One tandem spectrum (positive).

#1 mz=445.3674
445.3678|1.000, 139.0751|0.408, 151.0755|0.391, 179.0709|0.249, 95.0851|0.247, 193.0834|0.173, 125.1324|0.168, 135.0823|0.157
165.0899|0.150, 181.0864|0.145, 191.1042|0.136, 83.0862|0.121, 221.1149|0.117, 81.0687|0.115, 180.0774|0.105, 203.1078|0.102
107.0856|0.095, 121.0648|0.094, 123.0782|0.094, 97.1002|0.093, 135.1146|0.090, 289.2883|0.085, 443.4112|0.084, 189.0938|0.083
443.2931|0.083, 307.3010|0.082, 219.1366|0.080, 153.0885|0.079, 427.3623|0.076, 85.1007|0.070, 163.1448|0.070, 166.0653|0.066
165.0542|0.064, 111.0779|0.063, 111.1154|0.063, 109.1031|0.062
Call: Best ion formula, uncertain: C29H49O3+. Retention time: 8.9 min.
Ranked candidates for C29H48O3 [M+H]+: Cc1c(C)c2c(c(C=O)c1O)CCC(C)(CCCC(C)CCCC(C)CCCC(C)C)O2: 0.04; CC(=CC(=O)c1c(C)c(O)c(C)c(C)c1O)CCCC(C)CCCC(C)CCCC(C)C: 0.04; Cc1c(OC=O)cc2c(c1C)OC(C)(CCCC(C)CCCC(C)CCCC(C)C)CC2: 0.04; something else: 0.88
Peak formulas, by exact mass: 81.0687 C6H9+; 83.0862 C6H11+; 85.1007 C6H13+; 95.0851 C7H11+; 97.1002 C7H13+; 107.0856 C8H11+; 111.1154 C8H15+; 121.0648 C8H9O+; 125.1324 C9H17+; 139.0751 C8H11O2+; 151.0755 C9H11O2+; 165.0542 C9H9O3+; 165.0899 C10H13O2+; 180.0774 C10H12O3+•; 219.1366 C14H19O2+; 289.2883 C21H37+; 445.3678 C29H49O3+ precursor

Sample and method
Source: Homo sapiens
Instrument: maXis
Run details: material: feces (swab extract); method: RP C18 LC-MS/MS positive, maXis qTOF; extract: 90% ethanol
Study: AMG 500 antibiotics 09222016
Repository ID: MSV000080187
